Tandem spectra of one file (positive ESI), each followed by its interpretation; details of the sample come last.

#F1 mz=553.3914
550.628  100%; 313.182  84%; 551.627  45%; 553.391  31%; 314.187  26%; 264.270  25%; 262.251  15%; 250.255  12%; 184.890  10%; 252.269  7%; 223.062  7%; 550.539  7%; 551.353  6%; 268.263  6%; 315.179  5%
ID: Ion formula probably C30H58NaO5S+. A better scan would help confirm this. Some main peaks are unassigned, so the spectrum may be mixed. Retention 590 s.

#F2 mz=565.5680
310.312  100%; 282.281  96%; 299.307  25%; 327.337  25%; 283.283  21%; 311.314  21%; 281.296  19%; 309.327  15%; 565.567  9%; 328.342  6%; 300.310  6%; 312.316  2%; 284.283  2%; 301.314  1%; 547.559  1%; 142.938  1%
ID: [M+H]+ of C36H72N2O2; probably N-[2-(hexadecanoylamino)ethyl]octadecanamide, CCCCCCCCCCCCCCCCCC(=O)NCCNC(=O)CCCCCCCCCCCCCCC or a near isomer. Class: Fatty Acyls. Estimated probability 0.73. Retention 570 s.
Possible structures for C36H72N2O2 [M+H]+ (probability): N-[2-(hexadecanoylamino)ethyl]octadecanamide, CCCCCCCCCCCCCCCCCC(=O)NCCNC(=O)CCCCCCCCCCCCCCC (0.73); other (0.27)
Fragment ions: m/z 281.296 C18H37N2+; m/z 282.281 C18H36NO+; m/z 299.307 C18H39N2O+; m/z 309.327 C20H41N2+; m/z 310.312 C20H40NO+; m/z 327.337 C20H43N2O+; m/z 565.567 precursor

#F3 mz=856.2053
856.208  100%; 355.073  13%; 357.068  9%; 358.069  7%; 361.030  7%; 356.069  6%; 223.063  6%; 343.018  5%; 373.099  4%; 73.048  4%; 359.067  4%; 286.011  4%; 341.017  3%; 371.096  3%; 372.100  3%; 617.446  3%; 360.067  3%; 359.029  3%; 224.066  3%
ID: Likely siloxane background ion. A better scan would help confirm this. Estimated probability 0.93. Retention 610 s.

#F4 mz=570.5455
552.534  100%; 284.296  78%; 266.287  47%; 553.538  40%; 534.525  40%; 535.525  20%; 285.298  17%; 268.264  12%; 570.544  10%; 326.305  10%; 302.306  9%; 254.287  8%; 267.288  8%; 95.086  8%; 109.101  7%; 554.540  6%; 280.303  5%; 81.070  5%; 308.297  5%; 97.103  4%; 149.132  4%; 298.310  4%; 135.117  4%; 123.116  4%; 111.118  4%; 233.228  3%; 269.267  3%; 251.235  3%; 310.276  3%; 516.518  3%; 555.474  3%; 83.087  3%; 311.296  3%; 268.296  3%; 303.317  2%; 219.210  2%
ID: Tentatively the lipid Cer 35:0;O3 (C35H71NO4, [M+H]+). Estimated probability 0.52. Retention 621 s.
Fragment ions: m/z 81.070 C6H9+; m/z 95.086 C7H11+; m/z 97.103 C7H13+; m/z 109.101 C8H13+; m/z 149.132 C11H17+; m/z 254.287 C17H36N+; m/z 266.287 C18H36N+; m/z 268.264 C17H34NO+; m/z 280.303 C19H38N+; m/z 284.296 C18H38NO+; m/z 298.310 C19H40NO+; m/z 302.306 C18H40NO2+; m/z 308.297 C20H38NO+; m/z 326.305 C20H40NO2+; m/z 534.525 C35H68NO2+ (2 H2O lost); m/z 552.534 C35H70NO3+ (H2O lost); m/z 570.544 precursor

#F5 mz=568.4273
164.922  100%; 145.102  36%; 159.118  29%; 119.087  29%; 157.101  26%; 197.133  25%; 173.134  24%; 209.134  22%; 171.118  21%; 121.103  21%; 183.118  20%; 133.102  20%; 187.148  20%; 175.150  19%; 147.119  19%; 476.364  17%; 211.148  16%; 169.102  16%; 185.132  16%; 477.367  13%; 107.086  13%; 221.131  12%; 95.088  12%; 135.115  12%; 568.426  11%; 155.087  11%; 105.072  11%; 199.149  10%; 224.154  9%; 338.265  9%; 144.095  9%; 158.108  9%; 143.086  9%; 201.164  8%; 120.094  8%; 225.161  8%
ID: Neutral losses: C3H9NO2 to 477.367. Low-mass fragments fit 173.134 C13H17+, 145.102 C11H13+, 121.103 C9H13+, 107.086 C8H11+, 95.088 C7H11+. No formula scored well. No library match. Retention 544 s.

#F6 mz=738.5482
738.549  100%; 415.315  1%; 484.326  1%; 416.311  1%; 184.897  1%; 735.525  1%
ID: Ion formula probably C40H77NNaO9+. This ion alone may not settle the call. Retention 569 s.

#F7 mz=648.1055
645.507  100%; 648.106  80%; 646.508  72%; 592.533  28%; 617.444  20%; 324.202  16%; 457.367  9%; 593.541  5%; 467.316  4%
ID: Likely inorganic or metal-containing ion. Estimated probability 0.80. Retention 617 s.

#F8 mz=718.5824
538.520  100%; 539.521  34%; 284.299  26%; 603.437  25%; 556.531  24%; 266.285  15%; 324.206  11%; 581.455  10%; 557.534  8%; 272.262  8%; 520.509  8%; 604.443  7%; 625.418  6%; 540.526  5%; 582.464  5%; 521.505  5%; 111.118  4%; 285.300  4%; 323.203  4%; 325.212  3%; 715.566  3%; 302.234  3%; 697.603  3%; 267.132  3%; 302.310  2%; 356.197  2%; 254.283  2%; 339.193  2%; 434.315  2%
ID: Tentatively the lipid HexCer 34:0;O3 (C40H79NO9, [M+H]+). A better scan would help confirm this. Estimated probability 0.52. Retention 582 s.
Fragment ions: m/z 111.118 C8H15+; m/z 266.285 C18H36N+; m/z 272.262 C16H34NO2+; m/z 284.299 C18H38NO+; m/z 324.206 C14H30NO7+; m/z 520.509 C34H66NO2+; m/z 538.520 C34H68NO3+; m/z 556.531 C34H70NO4+; m/z 582.464 C30H64NO9+

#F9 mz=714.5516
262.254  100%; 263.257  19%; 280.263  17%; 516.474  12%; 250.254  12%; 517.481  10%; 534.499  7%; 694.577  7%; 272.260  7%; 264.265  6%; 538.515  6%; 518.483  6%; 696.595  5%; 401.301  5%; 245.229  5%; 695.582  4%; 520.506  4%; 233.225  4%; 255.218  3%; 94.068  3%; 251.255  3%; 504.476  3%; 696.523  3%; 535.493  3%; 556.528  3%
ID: Tentatively the lipid HexCer 34:2;O3 (C40H75NO9, [M+H]+). Estimated probability 0.51. Retention 553 s.
Fragment ions: m/z 245.229 C18H29+; m/z 250.254 C17H32N+; m/z 262.254 C18H32N+; m/z 272.260 C16H34NO2+; m/z 280.263 C18H34NO+; m/z 518.483 C30H64NO5+

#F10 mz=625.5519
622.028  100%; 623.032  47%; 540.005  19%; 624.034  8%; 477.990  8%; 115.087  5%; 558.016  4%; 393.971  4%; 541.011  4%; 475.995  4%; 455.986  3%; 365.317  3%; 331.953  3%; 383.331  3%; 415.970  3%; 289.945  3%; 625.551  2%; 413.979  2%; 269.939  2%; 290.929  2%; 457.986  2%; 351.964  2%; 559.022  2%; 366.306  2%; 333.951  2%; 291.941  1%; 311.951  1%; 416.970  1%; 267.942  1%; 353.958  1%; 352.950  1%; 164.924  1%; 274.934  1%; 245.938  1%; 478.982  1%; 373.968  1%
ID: The ion is C37H73N2O5+. Some main peaks are unassigned, so the spectrum may be mixed. Retention 547 s.

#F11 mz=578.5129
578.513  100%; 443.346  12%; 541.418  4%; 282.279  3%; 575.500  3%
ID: The ion is C34H69NNaO4+. This ion alone may not settle the call. Retention 603 s.

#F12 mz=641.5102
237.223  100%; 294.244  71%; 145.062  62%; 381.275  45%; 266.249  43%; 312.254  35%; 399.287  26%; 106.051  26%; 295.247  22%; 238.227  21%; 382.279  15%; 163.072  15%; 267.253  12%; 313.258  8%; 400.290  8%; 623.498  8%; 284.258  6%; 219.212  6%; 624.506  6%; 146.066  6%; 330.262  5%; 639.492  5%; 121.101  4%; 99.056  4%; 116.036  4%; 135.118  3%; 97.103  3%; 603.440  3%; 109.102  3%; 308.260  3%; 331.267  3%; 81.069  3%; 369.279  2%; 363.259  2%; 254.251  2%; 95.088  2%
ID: Ion C36H69N2O7+, likely [M+H]+ of C36H68N2O7; structure open. Class: Carboxylic acids and derivatives. Estimated probability 1.00. Retention 590 s.
Possible structures for C36H68N2O7 [M+H]+ (probability): Topostin D (D640), CCCCCCCCCCCCCC(CC(=O)NCC(=O)NC(CO)C(=O)O)OC(=O)CCCCCCCCCCCC(C)C (0.21); CC(C)CCCCCCCCCCCC(=O)OC(CCCCCCCCCCC(C)C)CC(=O)NCC(=O)NC(CO)C(=O)O (0.20); NAGlySer 15:0/16:0, CCCCCCCCCCCCCCC(=O)OC(CCCCCCCC)CCCCCCC(=O)NCC(=O)NC(CO)C(=O)O (0.13); other (0.46)
Fragment ions: m/z 106.051 C3H8NO3+; m/z 121.101 C9H13+; m/z 145.062 C5H9N2O3+; m/z 163.072 C5H11N2O4+; m/z 219.212 C16H27+; m/z 237.223 C16H29O+; m/z 266.249 C17H32NO+; m/z 284.258 C17H34NO2+; m/z 294.244 C18H32NO2+; m/z 312.254 C18H34NO3+; m/z 399.287 C21H39N2O5+; m/z 623.498 C36H67N2O6+ (H2O lost)

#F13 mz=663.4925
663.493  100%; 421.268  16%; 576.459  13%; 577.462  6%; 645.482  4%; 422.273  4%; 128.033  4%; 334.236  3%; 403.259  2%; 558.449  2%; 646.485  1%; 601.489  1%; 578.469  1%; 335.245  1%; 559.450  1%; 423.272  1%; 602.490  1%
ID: Tentatively Topostin D (D640), CCCCCCCCCCCCCC(CC(=O)NCC(=O)NC(CO)C(=O)O)OC(=O)CCCCCCCCCCCC(C)C or a related isomer (C36H68N2O7, [M+Na]+). Estimated probability 0.53. Retention 589 s.
Possible structures for C36H68N2O7 [M+Na]+ (probability): CC(C)CCCCCCCCCCCC(=O)OC(CCCCCCCCCCC(C)C)CC(=O)NCC(=O)NC(CO)C(=O)O (0.30); Topostin D (D640), CCCCCCCCCCCCCC(CC(=O)NCC(=O)NC(CO)C(=O)O)OC(=O)CCCCCCCCCCCC(C)C (0.11); NAGlySer 15:0/16:0, CCCCCCCCCCCCCCC(=O)OC(CCCCCCCC)CCCCCCC(=O)NCC(=O)NC(CO)C(=O)O (0.04); CC(C)CCCCCCCCCCCC(CC(=O)NCC(=O)NC(CO)C(=O)O)OC(=O)CCCCCCCCCCC(C)C (in silico) (0.03); other (0.52)
Fragment ions: m/z 128.033 C3H7NNaO3+; m/z 334.236 C18H33NNaO3+; m/z 403.259 C21H36N2NaO4+; m/z 421.268 C21H38N2NaO5+; m/z 558.449 C33H61NNaO4+; m/z 576.459 C33H63NNaO5+ (C3H5NO2 lost); m/z 645.482 C36H66N2NaO6+ (H2O lost); m/z 663.493 precursor

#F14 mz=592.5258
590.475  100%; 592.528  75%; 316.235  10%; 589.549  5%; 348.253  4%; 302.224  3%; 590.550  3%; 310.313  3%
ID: The ion is C35H71NNaO4+. This ion alone may not settle the call. Retention 621 s.

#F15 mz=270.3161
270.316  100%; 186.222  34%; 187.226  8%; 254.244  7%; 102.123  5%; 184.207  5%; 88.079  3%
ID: The ion is C18H40N+. Class: Organonitrogen compounds. A better scan would help confirm this. Estimated probability 0.98. Retention 614 s.
Fragment ions: m/z 184.207 C12H26N+ (C6H14 lost); m/z 186.222 C12H28N+ (C6H12 lost); m/z 270.316 precursor

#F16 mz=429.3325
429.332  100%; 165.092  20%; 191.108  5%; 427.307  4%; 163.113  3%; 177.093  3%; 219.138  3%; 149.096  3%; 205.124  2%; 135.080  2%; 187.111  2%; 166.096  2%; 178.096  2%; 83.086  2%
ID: Tentative formulas, best first: C23H45N2O5+ (score 0.50, explains 85%). If right, neutral C23H44N2O5, [M+H]+. Under C23H45N2O5+: assigned ions: 219.138 C14H19O2+, 205.124 C13H17O2+, 191.108 C12H15O2+, 187.111 C8H15N2O3+, 177.093 C11H13O2+, 165.092 C10H13O2+, 163.113 C11H15O+, 149.096 C10H13O+, 83.086 C6H11+. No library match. Retention 585 s.

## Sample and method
Species: Homo sapiens
MS platform: maXis
Preparation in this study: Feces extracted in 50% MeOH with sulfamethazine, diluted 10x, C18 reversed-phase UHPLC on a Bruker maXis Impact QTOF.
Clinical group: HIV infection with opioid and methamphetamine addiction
Treatment: no buffer
Method: C18 RP-UHPLC, Bruker maXis Impact
Material: feces
Extract: 50% methanol
Study: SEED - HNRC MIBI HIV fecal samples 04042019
